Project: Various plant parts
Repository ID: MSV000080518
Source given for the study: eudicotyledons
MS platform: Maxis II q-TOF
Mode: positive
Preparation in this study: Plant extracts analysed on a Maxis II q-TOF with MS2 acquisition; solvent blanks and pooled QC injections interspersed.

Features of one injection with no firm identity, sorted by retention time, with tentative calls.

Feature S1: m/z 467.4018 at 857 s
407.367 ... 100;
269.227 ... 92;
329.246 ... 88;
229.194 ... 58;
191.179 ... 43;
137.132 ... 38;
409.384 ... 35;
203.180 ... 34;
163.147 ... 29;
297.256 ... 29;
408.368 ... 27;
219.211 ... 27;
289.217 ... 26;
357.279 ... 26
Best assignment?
No confident formula. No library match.

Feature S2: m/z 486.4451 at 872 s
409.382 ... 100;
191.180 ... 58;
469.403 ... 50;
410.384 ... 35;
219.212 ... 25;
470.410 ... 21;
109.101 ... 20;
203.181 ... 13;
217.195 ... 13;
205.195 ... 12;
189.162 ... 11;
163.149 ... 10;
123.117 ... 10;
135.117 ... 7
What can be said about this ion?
Fragments with one fitting formula: 163.149 C12H19+, 135.117 C10H15+. No confident formula. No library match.

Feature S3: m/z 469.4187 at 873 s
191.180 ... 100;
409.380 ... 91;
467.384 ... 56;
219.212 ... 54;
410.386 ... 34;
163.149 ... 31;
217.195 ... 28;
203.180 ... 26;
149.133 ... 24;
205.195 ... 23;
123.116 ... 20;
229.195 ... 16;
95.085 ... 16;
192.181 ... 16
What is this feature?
Fragments with one fitting formula: 163.149 C12H19+, 149.133 C11H17+. No confident formula. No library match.

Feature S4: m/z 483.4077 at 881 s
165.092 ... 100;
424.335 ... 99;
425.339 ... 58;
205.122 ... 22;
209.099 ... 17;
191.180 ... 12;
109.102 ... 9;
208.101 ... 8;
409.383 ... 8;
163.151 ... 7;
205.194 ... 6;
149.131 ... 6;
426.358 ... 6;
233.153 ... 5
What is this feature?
Neutral losses: C3H9N to 424.335. Fragments with one fitting formula: 109.102 C8H13+. No confident formula. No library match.

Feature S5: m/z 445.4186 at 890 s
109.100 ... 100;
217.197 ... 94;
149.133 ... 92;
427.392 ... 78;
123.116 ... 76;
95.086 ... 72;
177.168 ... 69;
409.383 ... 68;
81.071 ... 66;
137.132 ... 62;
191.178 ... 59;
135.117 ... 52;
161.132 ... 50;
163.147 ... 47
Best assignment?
Fragments with one fitting formula: 149.133 C11H17+, 135.117 C10H15+, 95.086 C7H11+, 81.071 C6H9+. Tentative formulas, best first: C29H53N2O+ 0.27. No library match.

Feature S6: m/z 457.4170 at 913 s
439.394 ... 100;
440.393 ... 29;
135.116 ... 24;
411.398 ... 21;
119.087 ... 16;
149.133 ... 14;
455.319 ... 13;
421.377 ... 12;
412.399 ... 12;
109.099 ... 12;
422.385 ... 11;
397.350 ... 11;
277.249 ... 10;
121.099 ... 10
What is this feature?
Neutral losses: NH3 to 440.393. Fragments with one fitting formula: 149.133 C11H17+. No confident formula. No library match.

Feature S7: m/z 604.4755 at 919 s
313.180 ... 100 = C20H25O3+;
314.182 ... 23;
295.170 ... 19 = C20H23O2+;
602.438 ... 11;
227.092 ... 7;
267.175 ... 6 = C19H23O+;
296.175 ... 4;
285.187 ... 3;
225.131 ... 3;
211.113 ... 3;
249.166 ... 3;
207.119 ... 3;
269.104 ... 3;
253.128 ... 2
Annotation?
Best ion formula, uncertain: C40H62NO3+. This ion alone may not settle the call.

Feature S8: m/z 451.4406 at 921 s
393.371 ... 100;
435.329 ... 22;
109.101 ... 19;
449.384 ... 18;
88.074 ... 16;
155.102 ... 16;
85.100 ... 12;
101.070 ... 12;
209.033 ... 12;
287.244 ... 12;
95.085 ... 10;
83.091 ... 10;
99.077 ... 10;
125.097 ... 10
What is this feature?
Fragments with one fitting formula: 101.070 C4H9N2O+, 88.074 C4H10NO+, 85.100 C6H13+. No confident formula. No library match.
